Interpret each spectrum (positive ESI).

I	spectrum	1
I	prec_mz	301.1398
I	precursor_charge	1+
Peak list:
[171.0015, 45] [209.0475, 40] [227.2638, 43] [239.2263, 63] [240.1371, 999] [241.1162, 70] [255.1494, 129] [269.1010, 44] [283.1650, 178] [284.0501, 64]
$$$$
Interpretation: Composition C16H22NaO4+; not identified further. Another ion of the same compound would help confirm this. Eluted at 16.1 min.

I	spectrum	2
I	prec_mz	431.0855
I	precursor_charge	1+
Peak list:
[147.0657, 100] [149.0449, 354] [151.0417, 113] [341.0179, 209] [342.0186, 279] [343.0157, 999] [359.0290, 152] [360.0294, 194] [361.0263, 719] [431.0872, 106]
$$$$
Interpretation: Reads as metal adduct ion. (p = 0.54). Eluted at 16.2 min.

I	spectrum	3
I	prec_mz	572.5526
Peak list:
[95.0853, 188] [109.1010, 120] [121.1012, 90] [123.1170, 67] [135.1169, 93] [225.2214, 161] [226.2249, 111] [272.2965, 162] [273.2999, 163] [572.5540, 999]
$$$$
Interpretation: Low-mass fragments fit 135.1169 C10H15+, 123.1170 C9H15+, 121.1012 C9H13+, 109.1010 C8H13+, 95.0853 C7H11+. Eluted at 16.1 min.

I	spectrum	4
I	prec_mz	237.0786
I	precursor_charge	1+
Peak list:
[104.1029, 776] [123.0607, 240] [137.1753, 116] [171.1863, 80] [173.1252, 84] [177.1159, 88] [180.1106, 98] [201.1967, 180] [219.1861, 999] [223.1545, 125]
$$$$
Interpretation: Best ion formula, uncertain: C12H14ClN2O+. A better scan would help confirm this. Much of the strong signal is not assigned to this ion. Eluted at 16.5 min.

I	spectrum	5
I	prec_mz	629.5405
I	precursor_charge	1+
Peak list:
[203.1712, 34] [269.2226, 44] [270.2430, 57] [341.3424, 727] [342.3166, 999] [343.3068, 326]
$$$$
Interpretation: Best ion formula, uncertain: C41H71O4+. What was isolated is the M+2 isotope of that ion. Eluted at 17.0 min.

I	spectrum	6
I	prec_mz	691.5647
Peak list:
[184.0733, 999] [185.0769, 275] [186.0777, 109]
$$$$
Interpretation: Reads as inorganic or metal-containing ion. A better scan would help confirm this. (p = 0.58). Eluted at 17.1 min.

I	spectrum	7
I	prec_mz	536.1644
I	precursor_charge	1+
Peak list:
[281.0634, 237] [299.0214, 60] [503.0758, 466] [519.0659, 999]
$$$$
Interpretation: Reads as siloxane background ion. A better scan would help confirm this. (p = 0.93). Eluted at 18.6 min.

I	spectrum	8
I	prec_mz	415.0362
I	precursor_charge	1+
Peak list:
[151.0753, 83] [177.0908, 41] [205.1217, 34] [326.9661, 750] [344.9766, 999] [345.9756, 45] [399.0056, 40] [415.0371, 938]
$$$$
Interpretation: Reads as inorganic or metal-containing ion. (p = 0.80). Eluted at 18.6 min.

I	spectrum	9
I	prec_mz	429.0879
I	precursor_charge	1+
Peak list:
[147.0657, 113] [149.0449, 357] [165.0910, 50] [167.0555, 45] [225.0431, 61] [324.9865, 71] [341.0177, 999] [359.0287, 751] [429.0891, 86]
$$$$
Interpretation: Reads as siloxane background ion. (p = 0.95). Eluted at 16.3 min.

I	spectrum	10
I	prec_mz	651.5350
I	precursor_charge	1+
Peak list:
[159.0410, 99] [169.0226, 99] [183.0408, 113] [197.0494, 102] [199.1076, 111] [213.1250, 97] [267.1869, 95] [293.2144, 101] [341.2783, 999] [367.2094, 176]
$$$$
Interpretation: Best ion formula, uncertain: C43H71O4+. A better scan would help confirm this. Much of the strong signal is not assigned to this ion. Eluted at 16.6 min.

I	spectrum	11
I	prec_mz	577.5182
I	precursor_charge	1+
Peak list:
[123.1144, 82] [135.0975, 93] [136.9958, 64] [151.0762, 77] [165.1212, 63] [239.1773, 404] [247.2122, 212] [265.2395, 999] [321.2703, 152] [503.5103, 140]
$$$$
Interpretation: Composition C37H69O4+; not identified further. A better scan would help confirm this. Much of the strong signal is not assigned to this ion. Eluted at 16.7 min.

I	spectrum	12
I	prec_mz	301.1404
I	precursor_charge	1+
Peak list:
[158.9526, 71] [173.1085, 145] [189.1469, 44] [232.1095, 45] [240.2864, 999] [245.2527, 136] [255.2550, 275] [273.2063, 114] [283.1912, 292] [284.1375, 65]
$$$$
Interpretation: Best ion formula, uncertain: C16H22NaO4+. A better scan would help confirm this. Eluted at 16.6 min.

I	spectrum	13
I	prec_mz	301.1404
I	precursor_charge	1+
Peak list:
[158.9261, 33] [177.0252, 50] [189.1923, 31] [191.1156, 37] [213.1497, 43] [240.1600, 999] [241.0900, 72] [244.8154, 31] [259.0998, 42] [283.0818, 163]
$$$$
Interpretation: Composition C16H22NaO4+; not identified further. Another ion of the same compound would help confirm this. Eluted at 16.9 min.

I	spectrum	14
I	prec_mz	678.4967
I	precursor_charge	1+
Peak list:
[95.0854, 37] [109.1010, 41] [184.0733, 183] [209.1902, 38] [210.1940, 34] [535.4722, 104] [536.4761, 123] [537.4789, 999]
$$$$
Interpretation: Best ion formula, uncertain: C36H71NO8P+. What was isolated is the M+2 isotope of that ion. (p = 0.64). Eluted at 18.0 min.

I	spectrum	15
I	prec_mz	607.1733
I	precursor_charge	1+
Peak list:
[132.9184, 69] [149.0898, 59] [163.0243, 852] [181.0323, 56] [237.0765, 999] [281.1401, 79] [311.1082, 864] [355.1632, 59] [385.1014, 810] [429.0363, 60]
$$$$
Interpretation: Ranked ion formulas (unconfirmed): C31H31N2O9S+, score 0.10. Eluted at 16.5 min.

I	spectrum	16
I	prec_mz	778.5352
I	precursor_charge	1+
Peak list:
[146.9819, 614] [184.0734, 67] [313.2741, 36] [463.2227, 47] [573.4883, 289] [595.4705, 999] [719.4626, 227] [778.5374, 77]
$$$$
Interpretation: Best ion formula, uncertain: C42H78NNaO8P+. Likely class: Glycerophospholipids. (p = 0.51). Eluted at 17.9 min.
Annotated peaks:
- 146.9819 C2H5NaO4P+
- 463.2227 C23H37NaO6P+
- 573.4883 C37H65O4+
- 719.4626 C39H69NaO8P+ (loss of C3H9N)
- 778.5374 C42H78NNaO8P+ (precursor)

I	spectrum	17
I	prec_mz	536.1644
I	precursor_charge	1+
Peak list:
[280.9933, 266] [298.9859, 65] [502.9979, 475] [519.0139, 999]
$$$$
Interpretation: Reads as siloxane background ion. A better scan would help confirm this. (p = 0.93). Eluted at 18.4 min.

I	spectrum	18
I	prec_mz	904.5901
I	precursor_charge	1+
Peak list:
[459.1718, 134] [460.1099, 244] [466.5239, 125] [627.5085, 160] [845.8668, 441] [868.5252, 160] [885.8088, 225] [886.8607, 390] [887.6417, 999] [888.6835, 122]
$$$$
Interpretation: Best ion formula, uncertain: C47H87NO13P+. Much of the strong signal is not assigned to this ion. Eluted at 17.1 min.

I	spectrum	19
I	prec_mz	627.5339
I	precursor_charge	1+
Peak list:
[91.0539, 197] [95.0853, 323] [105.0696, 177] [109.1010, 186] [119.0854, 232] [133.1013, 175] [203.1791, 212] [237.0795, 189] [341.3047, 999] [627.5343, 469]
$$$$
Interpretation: Best ion formula, uncertain: C41H71O4+. Eluted at 17.2 min.
Annotated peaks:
- 91.0539 C7H7+
- 95.0853 C7H11+
- 105.0696 C8H9+
- 109.1010 C8H13+
- 119.0854 C9H11+
- 133.1013 C10H13+
- 203.1791 C15H23+
- 341.3047 C21H41O3+
- 627.5343 C41H71O4+ (precursor)

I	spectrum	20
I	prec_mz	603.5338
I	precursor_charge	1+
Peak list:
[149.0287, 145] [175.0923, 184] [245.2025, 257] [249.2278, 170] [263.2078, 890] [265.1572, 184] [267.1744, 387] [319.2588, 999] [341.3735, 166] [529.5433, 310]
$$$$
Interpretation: Best ion formula, uncertain: C39H71O4+. A better scan would help confirm this. Much of the strong signal is not assigned to this ion. Eluted at 17.2 min.

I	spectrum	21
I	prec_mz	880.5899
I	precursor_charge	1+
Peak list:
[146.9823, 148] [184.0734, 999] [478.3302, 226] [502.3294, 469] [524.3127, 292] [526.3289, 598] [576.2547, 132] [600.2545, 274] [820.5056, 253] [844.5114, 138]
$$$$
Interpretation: Best ion formula, uncertain: C45H87NO13P+. A better scan would help confirm this. (p = 0.69). Eluted at 17.4 min.
Annotated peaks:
- 184.0734 C5H15NO4P+
- 502.3294 C26H49NO6P+

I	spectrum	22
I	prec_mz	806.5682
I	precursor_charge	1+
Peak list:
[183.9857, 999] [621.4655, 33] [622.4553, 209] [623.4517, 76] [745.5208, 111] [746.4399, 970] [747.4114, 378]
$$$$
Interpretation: Composition C46H81NO8P+; not identified further. A better scan would help confirm this. Much of the strong signal is not assigned to this ion. Eluted at 17.8 min.

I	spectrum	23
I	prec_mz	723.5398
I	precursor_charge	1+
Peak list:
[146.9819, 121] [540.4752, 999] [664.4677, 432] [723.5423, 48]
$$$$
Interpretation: A weak lead: SM 34:2;O2, C39H77N2O6P, [M+Na]+. (p = 0.55). Eluted at 16.4 min.
Annotated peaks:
- 146.9819 C2H5NaO4P+
- 664.4677 C36H68NNaO6P+ (loss of C3H9N)
- 723.5423 C39H77N2NaO6P+ (precursor)

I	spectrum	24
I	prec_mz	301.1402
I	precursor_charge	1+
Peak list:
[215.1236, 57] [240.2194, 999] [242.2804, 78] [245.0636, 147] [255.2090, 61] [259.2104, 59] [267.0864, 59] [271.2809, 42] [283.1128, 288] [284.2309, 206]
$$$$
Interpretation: Composition C16H22NaO4+; not identified further. Another ion of the same compound would help confirm this. Eluted at 16.7 min.

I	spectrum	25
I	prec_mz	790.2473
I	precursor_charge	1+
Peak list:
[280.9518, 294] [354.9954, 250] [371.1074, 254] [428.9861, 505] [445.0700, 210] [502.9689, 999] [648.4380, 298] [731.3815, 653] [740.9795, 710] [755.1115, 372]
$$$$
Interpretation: Reads as siloxane background ion. A better scan would help confirm this. (p = 0.93). Eluted at 17.2 min.

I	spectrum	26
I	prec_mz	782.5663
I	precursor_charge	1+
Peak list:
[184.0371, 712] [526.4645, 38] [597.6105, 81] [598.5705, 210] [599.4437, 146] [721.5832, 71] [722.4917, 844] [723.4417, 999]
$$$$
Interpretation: Best ion formula, uncertain: C44H81NO8P+. A better scan would help confirm this. Eluted at 18.9 min.

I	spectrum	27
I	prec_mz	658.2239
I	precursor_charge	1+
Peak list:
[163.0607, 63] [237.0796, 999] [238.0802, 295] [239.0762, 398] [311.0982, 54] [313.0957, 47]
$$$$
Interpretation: Ranked ion formulas (unconfirmed): C40H36NO6S+, score 0.22. Eluted at 16.6 min.

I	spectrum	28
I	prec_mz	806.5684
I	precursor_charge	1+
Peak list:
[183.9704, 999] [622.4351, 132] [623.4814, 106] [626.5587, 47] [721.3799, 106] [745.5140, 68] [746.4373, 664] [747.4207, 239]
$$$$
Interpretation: Best ion formula, uncertain: C46H81NO8P+. A better scan would help confirm this. Much of the strong signal is not assigned to this ion. Eluted at 17.9 min.

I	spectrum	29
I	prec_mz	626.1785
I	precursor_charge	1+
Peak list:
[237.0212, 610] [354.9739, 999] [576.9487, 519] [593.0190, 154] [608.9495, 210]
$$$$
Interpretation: Reads as siloxane background ion. A better scan would help confirm this. (p = 0.93). Eluted at 17.6 min.

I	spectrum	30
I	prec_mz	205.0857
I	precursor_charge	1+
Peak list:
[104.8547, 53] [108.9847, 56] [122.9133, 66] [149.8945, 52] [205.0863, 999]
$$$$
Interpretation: Best ion formula, uncertain: C12H13O3+. A better scan would help confirm this. Eluted at 16.4 min.

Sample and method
Organism: Homo sapiens
Acquired on: LTQ Velos ETD
Study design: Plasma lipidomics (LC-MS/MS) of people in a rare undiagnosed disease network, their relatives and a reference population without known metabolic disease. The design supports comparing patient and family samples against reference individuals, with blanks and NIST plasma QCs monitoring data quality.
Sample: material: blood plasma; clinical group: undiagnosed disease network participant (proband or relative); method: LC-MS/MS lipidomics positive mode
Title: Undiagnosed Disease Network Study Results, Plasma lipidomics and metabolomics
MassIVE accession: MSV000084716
